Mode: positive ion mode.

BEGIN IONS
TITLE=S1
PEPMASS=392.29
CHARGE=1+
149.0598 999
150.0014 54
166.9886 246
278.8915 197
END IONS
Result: Likely siloxane background ion. This scan alone may not settle the call. RT = 1.5 min

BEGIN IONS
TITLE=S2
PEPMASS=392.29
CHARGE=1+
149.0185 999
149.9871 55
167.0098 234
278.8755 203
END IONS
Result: Likely siloxane background ion. This scan alone may not settle the call. RT = 1.5 min

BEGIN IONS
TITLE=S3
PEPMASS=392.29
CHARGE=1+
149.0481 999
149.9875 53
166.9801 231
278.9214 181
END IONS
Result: Likely siloxane background ion. RT = 1.5 min

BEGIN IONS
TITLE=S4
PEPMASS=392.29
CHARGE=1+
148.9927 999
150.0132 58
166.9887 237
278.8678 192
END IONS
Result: Likely siloxane background ion. This scan alone may not settle the call. RT = 1.6 min

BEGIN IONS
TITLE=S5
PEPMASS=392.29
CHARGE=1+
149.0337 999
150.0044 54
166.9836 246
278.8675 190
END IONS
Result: Likely siloxane background ion. This scan alone may not settle the call. RT = 1.6 min

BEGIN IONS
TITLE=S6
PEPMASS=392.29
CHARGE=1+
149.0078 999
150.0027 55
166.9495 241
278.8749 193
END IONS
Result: Likely siloxane background ion. This scan alone may not settle the call. RT = 1.6 min

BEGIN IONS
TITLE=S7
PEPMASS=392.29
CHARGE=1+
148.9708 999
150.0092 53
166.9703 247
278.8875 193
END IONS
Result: Likely siloxane background ion. This scan alone may not settle the call. RT = 1.6 min

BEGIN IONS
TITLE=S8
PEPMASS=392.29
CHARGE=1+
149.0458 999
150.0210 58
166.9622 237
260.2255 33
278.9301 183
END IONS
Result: Likely siloxane background ion. RT = 1.7 min

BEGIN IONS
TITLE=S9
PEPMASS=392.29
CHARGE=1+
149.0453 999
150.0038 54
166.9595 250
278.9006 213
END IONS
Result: Likely siloxane background ion. RT = 1.7 min

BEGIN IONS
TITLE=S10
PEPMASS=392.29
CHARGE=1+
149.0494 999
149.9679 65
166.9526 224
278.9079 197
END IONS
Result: Likely siloxane background ion. This scan alone may not settle the call. RT = 1.7 min

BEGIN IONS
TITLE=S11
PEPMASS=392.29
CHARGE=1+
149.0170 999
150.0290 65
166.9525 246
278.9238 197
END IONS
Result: Likely siloxane background ion. This scan alone may not settle the call. RT = 1.7 min

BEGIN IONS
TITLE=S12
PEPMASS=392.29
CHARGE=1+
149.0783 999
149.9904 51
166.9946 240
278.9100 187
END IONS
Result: Likely siloxane background ion. This scan alone may not settle the call. RT = 1.8 min

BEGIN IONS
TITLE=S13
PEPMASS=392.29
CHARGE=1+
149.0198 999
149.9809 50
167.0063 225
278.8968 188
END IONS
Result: Likely siloxane background ion. This scan alone may not settle the call. RT = 1.8 min

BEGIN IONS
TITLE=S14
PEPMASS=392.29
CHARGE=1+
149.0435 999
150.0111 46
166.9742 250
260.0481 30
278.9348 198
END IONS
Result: Likely siloxane background ion. RT = 1.8 min

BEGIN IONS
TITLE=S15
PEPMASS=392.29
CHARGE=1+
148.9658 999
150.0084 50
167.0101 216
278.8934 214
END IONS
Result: Likely siloxane background ion. This scan alone may not settle the call. RT = 1.9 min

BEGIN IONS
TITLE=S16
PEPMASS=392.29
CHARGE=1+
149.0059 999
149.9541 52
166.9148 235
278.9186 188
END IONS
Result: Likely siloxane background ion. This scan alone may not settle the call. RT = 1.9 min

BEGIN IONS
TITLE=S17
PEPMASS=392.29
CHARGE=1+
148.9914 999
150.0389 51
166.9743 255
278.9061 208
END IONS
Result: Likely siloxane background ion. This scan alone may not settle the call. RT = 1.9 min

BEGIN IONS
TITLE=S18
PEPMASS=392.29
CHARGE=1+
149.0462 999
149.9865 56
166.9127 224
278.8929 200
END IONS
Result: Likely siloxane background ion. RT = 2.0 min

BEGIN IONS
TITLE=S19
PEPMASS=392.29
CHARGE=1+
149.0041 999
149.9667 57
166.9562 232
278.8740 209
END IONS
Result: Likely siloxane background ion. This scan alone may not settle the call. RT = 2.0 min

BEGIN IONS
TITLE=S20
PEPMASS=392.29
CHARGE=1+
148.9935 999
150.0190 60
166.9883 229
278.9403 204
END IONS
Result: Likely siloxane background ion. This scan alone may not settle the call. RT = 2.0 min

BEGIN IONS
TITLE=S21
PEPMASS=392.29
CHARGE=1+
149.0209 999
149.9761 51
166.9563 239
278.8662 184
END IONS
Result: Likely siloxane background ion. This scan alone may not settle the call. RT = 2.0 min

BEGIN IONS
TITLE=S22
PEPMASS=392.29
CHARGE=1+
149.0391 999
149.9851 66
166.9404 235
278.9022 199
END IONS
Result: Likely siloxane background ion. This scan alone may not settle the call. RT = 2.0 min

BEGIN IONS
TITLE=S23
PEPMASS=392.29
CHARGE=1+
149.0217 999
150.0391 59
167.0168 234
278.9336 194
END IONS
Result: Likely siloxane background ion. This scan alone may not settle the call. RT = 2.1 min

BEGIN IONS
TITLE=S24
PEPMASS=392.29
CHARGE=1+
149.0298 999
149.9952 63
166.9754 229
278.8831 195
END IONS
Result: Likely siloxane background ion. This scan alone may not settle the call. RT = 2.1 min

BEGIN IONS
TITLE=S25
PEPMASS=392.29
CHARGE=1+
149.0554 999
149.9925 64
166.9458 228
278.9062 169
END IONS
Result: Likely siloxane background ion. This scan alone may not settle the call. RT = 2.1 min

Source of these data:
Source: Thalassiosira pseudonana
Acquired on: Thermo Scientific LTQ FT Ultra
Study design: The study characterizes dissolved organic matter produced by the diatom Thalassiosira pseudonana using untargeted metabolomics. It profiles both intracellular (endo) and extracellular (exo) metabolites.
Run details: extract: 90:10 water:acetonitrile; method: reverse phase LC, LTQ FT Ultra, ESI positive
Dataset: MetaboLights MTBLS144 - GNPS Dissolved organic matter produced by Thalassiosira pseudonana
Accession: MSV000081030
